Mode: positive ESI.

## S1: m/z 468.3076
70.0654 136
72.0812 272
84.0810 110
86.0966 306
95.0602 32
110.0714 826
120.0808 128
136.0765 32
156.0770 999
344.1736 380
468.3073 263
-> Ion formula probably C24H42N3O6+. A better scan would help confirm this. It comes off at 3.5 min.
Peak formulas, by exact mass: 70.0654 C4H8N+; 72.0812 C4H10N+; 84.0810 C5H10N+; 86.0966 C5H12N+; 110.0714 C5H8N3+; 120.0808 C8H10N+; 156.0770 C6H10N3O2+; 468.3073 precursor

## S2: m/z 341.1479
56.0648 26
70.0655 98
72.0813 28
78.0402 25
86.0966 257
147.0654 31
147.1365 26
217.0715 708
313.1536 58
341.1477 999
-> Ion formula probably C17H22N2NaO4+. A better scan would help confirm this. It comes off at 3.5 min.
Peak formulas, by exact mass: 70.0655 C4H8N+; 86.0966 C5H12N+; 147.0654 C6H11O4+; 217.0715 C10H12NNaO3+•; 313.1536 C16H22N2NaO3+; 341.1477 precursor

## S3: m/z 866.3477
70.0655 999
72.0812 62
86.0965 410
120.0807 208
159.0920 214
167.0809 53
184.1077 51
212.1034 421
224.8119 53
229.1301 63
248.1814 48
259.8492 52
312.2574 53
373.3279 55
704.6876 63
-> Low-mass fragments fit 159.0920 C10H11N2+, 120.0807 C8H10N+, 86.0965 C5H12N+, 72.0812 C4H10N+, 70.0655 C4H8N+. Possible markers: 159.0920 (tryptophan immonium), 120.0807 (phenylalanine immonium), 86.0965 (leucine or isoleucine immonium). It comes off at 3.5 min.

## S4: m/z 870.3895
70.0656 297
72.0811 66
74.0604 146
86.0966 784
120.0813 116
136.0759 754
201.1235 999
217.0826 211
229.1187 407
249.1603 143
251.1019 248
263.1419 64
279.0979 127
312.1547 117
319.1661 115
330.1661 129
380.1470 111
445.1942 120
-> Ion formula probably C38H60N7O14S+. It comes off at 3.5 min.
Peak formulas, by exact mass: 70.0656 C4H8N+; 72.0811 C4H10N+; 74.0604 C3H8NO+; 86.0966 C5H12N+; 120.0813 C8H10N+; 136.0759 C8H10NO+; 201.1235 C9H17N2O3+; 229.1187 C10H17N2O4+; 249.1603 C14H21N2O2+; 279.0979 C13H15N2O5+; 330.1661 C14H24N3O6+

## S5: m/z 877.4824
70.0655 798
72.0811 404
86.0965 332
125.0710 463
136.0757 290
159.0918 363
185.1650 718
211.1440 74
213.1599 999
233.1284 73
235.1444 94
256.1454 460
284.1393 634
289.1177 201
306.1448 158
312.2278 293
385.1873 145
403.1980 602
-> [M+H]+ of C45H64N8O10; probably Spinorphin, CC(C)CC(N)C(=O)NC(C(=O)NC(C(=O)NC(Cc1ccc(O)cc1)C(=O)N1CCCC1C(=O)NC(Cc1c[nH]c2ccccc12)C(=O)NC(C(=O)O)C(C)O)C(C)C)C(C)C or a near isomer. Class: Polypeptides. It comes off at 3.5 min.
Candidates for C45H64N8O10 [M+H]+, with the chance of each: Spinorphin, CC(C)CC(N)C(=O)NC(C(=O)NC(C(=O)NC(Cc1ccc(O)cc1)C(=O)N1CCCC1C(=O)NC(Cc1c[nH]c2ccccc12)C(=O)NC(C(=O)O)C(C)O)C(C)C)C(C)C, p=0.72; not listed, p=0.28
Peak formulas, by exact mass: 70.0655 C4H8N+; 72.0811 C4H10N+; 86.0965 C5H12N+; 125.0710 C6H9N2O+; 136.0757 C8H10NO+; 159.0918 C10H11N2+; 185.1650 C10H21N2O+; 211.1440 C11H19N2O2+; 213.1599 C11H21N2O2+; 233.1284 C13H17N2O2+; 235.1444 C13H19N2O2+; 256.1454 C15H18N3O+; 284.1393 C16H18N3O2+; 289.1177 C15H17N2O4+; 306.1448 C15H20N3O4+; 312.2278 C16H30N3O3+

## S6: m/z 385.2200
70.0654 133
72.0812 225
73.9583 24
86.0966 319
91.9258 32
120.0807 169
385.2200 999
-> Low-mass fragments fit 120.0807 C8H10N+, 86.0966 C5H12N+, 72.0812 C4H10N+, 70.0654 C4H8N+. Possible markers: 120.0807 (phenylalanine immonium), 86.0966 (leucine or isoleucine immonium), 70.0654 (proline immonium). It comes off at 3.5 min.

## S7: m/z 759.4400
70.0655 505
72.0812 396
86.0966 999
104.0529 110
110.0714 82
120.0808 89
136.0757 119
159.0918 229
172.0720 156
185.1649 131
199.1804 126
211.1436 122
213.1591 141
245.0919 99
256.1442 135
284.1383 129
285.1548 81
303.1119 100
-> Low-mass fragments fit 172.0720 C6H10N3O3+, 159.0918 C10H11N2+, 136.0757 C8H10NO+, 120.0808 C8H10N+, 110.0714 C5H8N3+, 86.0966 C5H12N+, 72.0812 C4H10N+, 70.0655 C4H8N+. Possible markers: 159.0918 (tryptophan immonium), 86.0966 (leucine or isoleucine immonium), 70.0655 (proline immonium). It comes off at 3.5 min.

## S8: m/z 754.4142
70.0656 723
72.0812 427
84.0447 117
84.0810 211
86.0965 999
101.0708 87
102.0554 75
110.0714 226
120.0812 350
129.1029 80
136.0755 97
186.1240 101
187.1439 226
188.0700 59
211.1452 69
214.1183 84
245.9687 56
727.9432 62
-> Ion formula probably C36H57N7NaO9+. Another ion of the same compound would help confirm this. It comes off at 3.5 min.
Peak formulas, by exact mass: 70.0656 C4H8N+; 72.0812 C4H10N+; 84.0447 C4H6NO+; 84.0810 C5H10N+; 86.0965 C5H12N+; 101.0708 C4H9N2O+; 102.0554 C4H8NO2+; 110.0714 C5H8N3+; 120.0812 C8H10N+; 129.1029 C6H13N2O+; 136.0755 C8H10NO+; 186.1240 C8H16N3O2+; 187.1439 C9H19N2O2+; 188.0700 C11H10NO2+; 214.1183 C9H16N3O3+

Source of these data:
Organism or sample type: Mus musculus
Instrument: Q Exactive
Preparation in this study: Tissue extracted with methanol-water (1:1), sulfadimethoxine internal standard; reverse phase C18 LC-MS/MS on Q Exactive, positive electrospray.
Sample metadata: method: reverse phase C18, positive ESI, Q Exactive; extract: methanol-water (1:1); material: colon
Dataset: ABX 3D Mouse Plates 1-16
